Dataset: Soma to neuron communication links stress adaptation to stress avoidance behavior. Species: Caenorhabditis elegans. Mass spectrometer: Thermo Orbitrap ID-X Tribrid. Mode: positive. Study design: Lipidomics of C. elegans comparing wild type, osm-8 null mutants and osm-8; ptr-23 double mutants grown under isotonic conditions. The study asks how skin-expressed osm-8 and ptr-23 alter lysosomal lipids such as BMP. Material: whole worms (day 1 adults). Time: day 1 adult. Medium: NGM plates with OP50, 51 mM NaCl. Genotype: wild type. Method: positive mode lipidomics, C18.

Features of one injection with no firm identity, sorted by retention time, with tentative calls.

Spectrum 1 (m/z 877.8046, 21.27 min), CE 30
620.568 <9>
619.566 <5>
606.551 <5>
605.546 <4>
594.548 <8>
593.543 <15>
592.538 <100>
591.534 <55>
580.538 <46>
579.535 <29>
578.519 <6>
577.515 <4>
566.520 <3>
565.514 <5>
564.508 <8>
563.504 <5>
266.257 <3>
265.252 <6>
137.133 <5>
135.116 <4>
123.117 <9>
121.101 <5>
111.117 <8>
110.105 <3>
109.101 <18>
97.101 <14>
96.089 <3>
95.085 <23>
Composition C55H106NO6+; not identified further. What was isolated is the M+1 isotope of that ion.

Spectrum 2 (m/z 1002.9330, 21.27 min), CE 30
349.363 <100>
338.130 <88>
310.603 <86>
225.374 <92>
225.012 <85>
Tentative composition C64H122NO6+. What was isolated is the M+2 isotope of that ion.

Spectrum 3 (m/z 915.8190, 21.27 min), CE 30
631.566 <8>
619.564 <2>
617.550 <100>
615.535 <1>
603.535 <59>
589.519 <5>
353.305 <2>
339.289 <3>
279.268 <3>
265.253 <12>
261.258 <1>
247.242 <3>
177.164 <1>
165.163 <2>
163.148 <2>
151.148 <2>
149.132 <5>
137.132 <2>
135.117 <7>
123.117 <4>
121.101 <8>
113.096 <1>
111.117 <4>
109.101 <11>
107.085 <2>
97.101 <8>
Tentative composition C58H108NO6+.

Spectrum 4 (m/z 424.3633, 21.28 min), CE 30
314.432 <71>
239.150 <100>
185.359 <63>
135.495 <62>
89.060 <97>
Composition C22H50NO6+; not identified further. This scan alone may not settle the call.

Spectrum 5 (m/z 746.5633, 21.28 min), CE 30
277.856 <32>
189.944 <31>
134.089 <28>
133.086 <93> C6H13O3+
102.949 <28>
89.060 <100> C4H9O2+
Tentative composition C37H80NO13+. This scan alone may not settle the call.
Structure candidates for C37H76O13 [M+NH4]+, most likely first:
CCCCCCCCCCCCCOCCOCCOCCOCCOCCOCCOCCOCCOCCOCCOCCOCCO 0.11
not listed 0.89

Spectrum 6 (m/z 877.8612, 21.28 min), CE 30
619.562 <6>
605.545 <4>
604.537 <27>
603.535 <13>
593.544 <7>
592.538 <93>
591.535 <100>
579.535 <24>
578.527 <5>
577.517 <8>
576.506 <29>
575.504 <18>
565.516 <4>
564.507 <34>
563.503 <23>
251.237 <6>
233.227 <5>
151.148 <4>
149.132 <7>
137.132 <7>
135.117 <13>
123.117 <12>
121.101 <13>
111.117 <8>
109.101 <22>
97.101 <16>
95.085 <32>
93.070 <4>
Small ions: 149.132 C11H17+, 137.132 C10H17+, 135.117 C10H15+, 123.117 C9H15+, 121.101 C9H13+, 111.117 C8H15+, 109.101 C8H13+, 97.101 C7H13+, 95.085 C7H11+. Formula: undetermined. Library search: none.

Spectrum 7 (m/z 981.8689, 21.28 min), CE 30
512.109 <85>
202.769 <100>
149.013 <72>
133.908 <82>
Tentative composition C63H114NO6+. What was isolated is the M+1 isotope of that ion.

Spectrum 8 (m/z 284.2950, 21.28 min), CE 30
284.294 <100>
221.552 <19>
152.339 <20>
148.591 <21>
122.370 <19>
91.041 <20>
Composition C18H38NO+; not identified further. This scan alone may not settle the call.

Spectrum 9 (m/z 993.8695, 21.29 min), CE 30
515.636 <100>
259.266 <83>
Tentative composition C64H114NO6+. What was isolated is the M+1 isotope of that ion.

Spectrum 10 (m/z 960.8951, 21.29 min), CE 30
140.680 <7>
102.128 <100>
Tentative composition C61H118NO6+. This scan alone may not settle the call.

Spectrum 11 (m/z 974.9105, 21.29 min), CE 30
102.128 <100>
Tentative composition C62H120NO6+. This scan alone may not settle the call.

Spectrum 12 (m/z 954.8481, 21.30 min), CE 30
669.581 <9> C44H77O4+
642.554 <13>
641.551 <100>
635.598 <10> C44H77NO+•
633.582 <19> C41H77O4+
631.567 <52> C41H75O4+
611.502 <7> C40H67O4+
353.306 <10>
289.254 <15>
287.237 <7> C20H31O+
279.268 <8> C19H35O+
271.243 <7>
201.164 <6>
175.149 <7>
173.133 <7> C13H17+
163.148 <11> C12H19+
161.133 <7>
149.133 <9> C11H17+
135.117 <15> C10H15+
133.101 <6> C10H13+
131.085 <8> C10H11+
123.117 <11> C9H15+
121.101 <20> C9H13+
119.086 <9> C9H11+
111.117 <6> C8H15+
109.101 <17> C8H13+
107.085 <13> C8H11+
105.069 <6> C8H9+
Composition C61H112NO6+; not identified further. Class: Glycerolipids.

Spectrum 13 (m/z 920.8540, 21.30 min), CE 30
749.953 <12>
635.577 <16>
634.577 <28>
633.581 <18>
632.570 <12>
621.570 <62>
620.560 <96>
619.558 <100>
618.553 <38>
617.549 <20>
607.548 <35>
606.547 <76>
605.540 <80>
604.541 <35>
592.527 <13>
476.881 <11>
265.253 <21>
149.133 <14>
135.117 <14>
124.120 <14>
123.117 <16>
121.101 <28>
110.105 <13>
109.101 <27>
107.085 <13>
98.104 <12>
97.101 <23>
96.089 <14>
Composition C58H112NO6+; not identified further. What was isolated is the M+2 isotope of that ion.

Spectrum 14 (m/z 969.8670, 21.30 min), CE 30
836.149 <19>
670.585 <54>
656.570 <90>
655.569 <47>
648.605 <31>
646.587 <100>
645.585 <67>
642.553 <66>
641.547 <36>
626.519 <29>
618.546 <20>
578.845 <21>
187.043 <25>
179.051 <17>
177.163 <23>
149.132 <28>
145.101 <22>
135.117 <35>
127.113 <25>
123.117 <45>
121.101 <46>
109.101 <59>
Tentative composition C62H114NO6+. What was isolated is the M+1 isotope of that ion.

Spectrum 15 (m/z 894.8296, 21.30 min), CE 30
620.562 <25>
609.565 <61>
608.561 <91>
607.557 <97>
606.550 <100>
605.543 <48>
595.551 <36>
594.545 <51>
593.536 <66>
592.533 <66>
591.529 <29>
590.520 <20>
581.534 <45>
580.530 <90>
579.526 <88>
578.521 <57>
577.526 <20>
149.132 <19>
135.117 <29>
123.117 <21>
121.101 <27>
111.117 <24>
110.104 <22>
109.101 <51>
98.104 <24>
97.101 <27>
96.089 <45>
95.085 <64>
Tentative composition C56H110NO6+. What was isolated is the M+2 isotope of that ion.

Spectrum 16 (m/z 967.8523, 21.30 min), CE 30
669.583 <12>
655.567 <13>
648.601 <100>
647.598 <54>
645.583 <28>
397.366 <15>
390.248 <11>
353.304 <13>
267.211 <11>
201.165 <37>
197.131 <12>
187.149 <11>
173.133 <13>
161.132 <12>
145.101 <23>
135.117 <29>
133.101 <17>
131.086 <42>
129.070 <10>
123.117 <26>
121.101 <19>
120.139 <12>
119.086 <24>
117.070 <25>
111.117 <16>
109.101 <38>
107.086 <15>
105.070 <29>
Tentative composition C62H112NO6+. What was isolated is the M+1 isotope of that ion.

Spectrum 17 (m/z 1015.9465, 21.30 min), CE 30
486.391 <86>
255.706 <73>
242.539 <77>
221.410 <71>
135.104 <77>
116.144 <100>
Tentative composition C65H124NO6+. What was isolated is the M+1 isotope of that ion.

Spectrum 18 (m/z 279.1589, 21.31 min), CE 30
149.023 <100> C8H5O3+
126.556 <11>
100.736 <13>
87.399 <12>
Likely formula C16H22O4 ([M+H]+, ion C16H23O4+). Class: Benzene and substituted derivatives. This scan alone may not settle the call.
Structure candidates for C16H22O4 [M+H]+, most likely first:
Dibutyl phthalate, CCCCOC(=O)c1ccccc1C(=O)OCCCC 0.23
Diisobutyl phthalate, CC(C)COC(=O)c1ccccc1C(=O)OCC(C)C 0.15
MEHP, CCCCC(CC)COC(=O)c1ccccc1C(=O)O 0.04
Octyl hydrogen phthalate, CCCCCCCCOC(=O)c1ccccc1C(=O)O 0.04
not listed 0.54

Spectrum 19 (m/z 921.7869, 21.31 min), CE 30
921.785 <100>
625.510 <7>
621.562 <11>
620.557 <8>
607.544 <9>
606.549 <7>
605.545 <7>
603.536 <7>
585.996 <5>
Composition C58H106NaO6+; not identified further. Another ion of the same compound would help confirm this. The spectrum may be mixed.
